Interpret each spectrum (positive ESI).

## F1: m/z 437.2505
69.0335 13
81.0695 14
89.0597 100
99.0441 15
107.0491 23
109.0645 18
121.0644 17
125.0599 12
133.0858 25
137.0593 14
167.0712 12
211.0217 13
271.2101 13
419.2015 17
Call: By mass alone: 133.0858 C6H13O3+, 125.0599 C7H9O2+, 121.0644 C8H9O+, 109.0645 C7H9O+, 107.0491 C7H7O+, 99.0441 C5H7O2+, 89.0597 C4H9O2+, 81.0695 C6H9+, 69.0335 C4H5O+. Commonly read as 133.0858 (polyethylene glycol unit), 89.0597 (polyethylene glycol unit), though other structures fit. Ranked ion formulas (unconfirmed): C22H38NaO7+ 0.48. Observed at 202 s.

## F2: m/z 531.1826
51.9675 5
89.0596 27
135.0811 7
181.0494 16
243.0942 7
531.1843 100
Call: Tentative composition C25H32NaO11+. Observed at 207 s.
Fragment ions: m/z 531.1843 C25H32NaO11+ (precursor) | m/z 181.0494 C9H9O4+ | m/z 135.0811 C9H11O+ | m/z 89.0596 C4H9O2+

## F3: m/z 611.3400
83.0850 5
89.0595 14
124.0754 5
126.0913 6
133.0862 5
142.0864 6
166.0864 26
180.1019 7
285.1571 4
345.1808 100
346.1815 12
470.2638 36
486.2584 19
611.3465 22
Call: Likely formula C33H46N4O7 ([M+H]+, ion C33H47N4O7+). Class: Tetrapyrroles and derivatives. Observed at 207 s.
Fragment ions: m/z 611.3465 C33H47N4O7+ (precursor) | m/z 486.2584 C26H36N3O6+ | m/z 470.2638 C26H36N3O5+ | m/z 345.1808 C19H25N2O4+ | m/z 180.1019 C10H14NO2+ | m/z 166.0864 C9H12NO2+ | m/z 142.0864 C7H12NO2+ | m/z 126.0913 C7H12NO+ | m/z 124.0754 C7H10NO+ | m/z 83.0850 C6H11+
Candidates for C33H46N4O7 [M+H]+, with the chance of each: 0.09 CCC1C(C=C2NC(Cc3[nH]c(CC4NC(=O)C(C(C)O)=C4C)c(C)c3CCC(=O)O)=C(CCC(=O)O)C2C)NC(=O)C1C | 0.07 CCC1C(CC2=NC(Cc3[nH]c(CC4NC(=O)C(CCO)=C4C)c(C)c3CCC(=O)O)C(CCC(=O)O)=C2C)NC(=O)C1C (in silico) | 0.04 CCC1=C(C)C(Cc2[nH]c(Cc3[nH]c(CC4NC(=O)C(C)C4CCO)c(C)c3CCC(=O)O)c(CCC(=O)O)c2C)NC1=O (in silico) | 0.80 something else

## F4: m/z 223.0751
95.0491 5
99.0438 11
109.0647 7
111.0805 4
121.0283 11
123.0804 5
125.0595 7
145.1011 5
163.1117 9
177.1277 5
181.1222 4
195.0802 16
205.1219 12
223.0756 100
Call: Likely formula C15H10O2 ([M+H]+, ion C15H11O2+). Observed at 208 s.

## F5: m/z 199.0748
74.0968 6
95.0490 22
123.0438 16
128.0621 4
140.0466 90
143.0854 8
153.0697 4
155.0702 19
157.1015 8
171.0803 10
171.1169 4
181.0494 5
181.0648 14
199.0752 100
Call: Tentative composition C13H11O2+. This spectrum alone may not be enough to confirm it. Observed at 208 s.

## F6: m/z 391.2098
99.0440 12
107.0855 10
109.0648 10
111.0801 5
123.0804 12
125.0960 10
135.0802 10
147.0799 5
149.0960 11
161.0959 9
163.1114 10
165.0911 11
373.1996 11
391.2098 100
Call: Tentative composition C20H32NaO6+. A better scan would help confirm this. Observed at 210 s.
Fragment ions: m/z 391.2098 C20H32NaO6+ (precursor) | m/z 165.0911 C10H13O2+ | m/z 163.1114 C11H15O+ | m/z 161.0959 C11H13O+ | m/z 149.0960 C10H13O+ | m/z 147.0799 C10H11O+ | m/z 135.0802 C9H11O+ | m/z 125.0960 C8H13O+ | m/z 123.0804 C8H11O+ | m/z 111.0801 C7H11O+ | m/z 109.0648 C7H9O+ | m/z 107.0855 C8H11+ | m/z 99.0440 C5H7O2+

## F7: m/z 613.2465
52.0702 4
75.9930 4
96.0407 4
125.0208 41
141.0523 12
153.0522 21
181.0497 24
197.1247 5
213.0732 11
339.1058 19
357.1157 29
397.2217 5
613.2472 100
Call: Ranked ion formulas (unconfirmed): C27H42NaO14+ 0.15. Observed at 211 s.

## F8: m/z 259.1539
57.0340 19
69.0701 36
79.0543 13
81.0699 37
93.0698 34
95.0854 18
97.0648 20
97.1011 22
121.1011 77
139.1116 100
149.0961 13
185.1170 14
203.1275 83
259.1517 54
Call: Neutral losses: C6H10O5 to 97.1011. Ranked ion formulas (unconfirmed): C13H23O5+ 0.79. The first would be C13H22O5 as [M+H]+. Under C13H23O5+: assigned ions: 203.1275 C10H19O4+, 185.1170 C10H17O3+, 149.0961 C10H13O+, 139.1116 C9H15O+, 121.1011 C9H13+, 97.1011 C7H13+, 97.0648 C6H9O+, 95.0854 C7H11+, 93.0698 C7H9+, 81.0699 C6H9+, 79.0543 C6H7+, 69.0701 C5H9+, 57.0340 C3H5O+. Observed at 211 s.

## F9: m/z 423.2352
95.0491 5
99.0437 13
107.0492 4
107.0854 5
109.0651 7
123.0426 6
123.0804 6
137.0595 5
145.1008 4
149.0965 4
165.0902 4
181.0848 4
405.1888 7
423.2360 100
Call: By mass alone: 149.0965 C10H13O+, 145.1008 C11H13+, 123.0804 C8H11O+, 109.0651 C7H9O+, 107.0854 C8H11+, 107.0492 C7H7O+, 99.0437 C5H7O2+, 95.0491 C6H7O+. Observed at 211 s.

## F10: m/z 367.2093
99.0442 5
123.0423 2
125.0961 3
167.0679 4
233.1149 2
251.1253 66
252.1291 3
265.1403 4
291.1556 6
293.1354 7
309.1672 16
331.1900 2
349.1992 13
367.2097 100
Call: Probably not a sample metabolite as such: magnesium adduct ion, MgC16H36O5Cl+. Observed at 212 s.

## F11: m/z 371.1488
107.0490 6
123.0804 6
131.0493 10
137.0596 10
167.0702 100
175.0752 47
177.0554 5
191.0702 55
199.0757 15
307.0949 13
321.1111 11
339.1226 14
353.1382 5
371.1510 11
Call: Tentative composition C21H23O6+. Observed at 213 s.
Fragment ions: m/z 371.1510 C21H23O6+ (precursor) | m/z 353.1382 C21H21O5+ | m/z 339.1226 C20H19O5+ | m/z 321.1111 C20H17O4+ | m/z 199.0757 C13H11O2+ | m/z 191.0702 C11H11O3+ | m/z 177.0554 C10H9O3+ | m/z 175.0752 C11H11O2+ | m/z 167.0702 C9H11O3+ | m/z 137.0596 C8H9O2+ | m/z 131.0493 C9H7O+ | m/z 123.0804 C8H11O+ | m/z 107.0490 C7H7O+
Candidates for C21H24O7 [M+H-H2O]+, with the chance of each: 0.11 Simulanol, COc1cc(C2Oc3c(OC)cc(C=CCO)cc3C2CO)cc(OC)c1O | 0.89 something else

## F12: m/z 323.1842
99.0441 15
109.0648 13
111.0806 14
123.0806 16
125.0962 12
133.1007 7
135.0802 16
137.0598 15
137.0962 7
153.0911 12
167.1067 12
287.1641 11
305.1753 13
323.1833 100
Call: Tentative composition C18H27O5+. A better scan would help confirm this. Observed at 216 s.
Fragment ions: m/z 323.1833 C18H27O5+ (precursor) | m/z 305.1753 C18H25O4+ | m/z 287.1641 C18H23O3+ | m/z 167.1067 C10H15O2+ | m/z 153.0911 C9H13O2+ | m/z 137.0962 C9H13O+ | m/z 137.0598 C8H9O2+ | m/z 135.0802 C9H11O+ | m/z 133.1007 C10H13+ | m/z 125.0962 C8H13O+ | m/z 123.0806 C8H11O+ | m/z 111.0806 C7H11O+ | m/z 109.0648 C7H9O+ | m/z 99.0441 C5H7O2+

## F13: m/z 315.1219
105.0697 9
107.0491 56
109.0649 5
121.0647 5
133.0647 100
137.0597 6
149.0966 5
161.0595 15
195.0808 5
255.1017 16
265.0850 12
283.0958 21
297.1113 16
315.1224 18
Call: Ion formula C18H19O5+; adduct and structure open. A better scan would help confirm this. Observed at 216 s.
Fragment ions: m/z 315.1224 C18H19O5+ (precursor) | m/z 297.1113 C18H17O4+ | m/z 283.0958 C17H15O4+ | m/z 265.0850 C17H13O3+ | m/z 255.1017 C16H15O3+ | m/z 195.0808 C14H11O+ | m/z 161.0595 C10H9O2+ | m/z 149.0966 C10H13O+ | m/z 137.0597 C8H9O2+ | m/z 133.0647 C9H9O+ | m/z 121.0647 C8H9O+ | m/z 109.0649 C7H9O+ | m/z 107.0491 C7H7O+ | m/z 105.0697 C8H9+

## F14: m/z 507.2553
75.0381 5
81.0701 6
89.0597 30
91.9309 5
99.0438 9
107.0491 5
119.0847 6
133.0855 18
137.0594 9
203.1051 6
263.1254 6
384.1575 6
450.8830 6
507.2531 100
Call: Tentative composition C25H40NaO9+. Observed at 217 s.
Fragment ions: m/z 507.2531 C25H40NaO9+ (precursor) | m/z 263.1254 C13H20NaO4+ | m/z 137.0594 C8H9O2+ | m/z 133.0855 C6H13O3+ | m/z 119.0847 C9H11+ | m/z 107.0491 C7H7O+ | m/z 99.0438 C5H7O2+ | m/z 89.0597 C4H9O2+ | m/z 81.0701 C6H9+

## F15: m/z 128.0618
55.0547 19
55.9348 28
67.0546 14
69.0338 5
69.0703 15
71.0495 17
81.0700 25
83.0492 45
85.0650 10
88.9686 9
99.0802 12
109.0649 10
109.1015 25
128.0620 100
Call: By mass alone: 67.0546 C5H7+. Observed at 217 s.

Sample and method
Species: Homo sapiens
Mass spectrometer: Q Exactive
Material: stool
Method: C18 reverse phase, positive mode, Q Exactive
Treatment: baseline (normal sleep)
Extract: ethanol-water (9:1)
Time: visit 1
Title: ONR Primary - Stool
Tags: metabolomics, GNPS, Humans, Sleep
Accession: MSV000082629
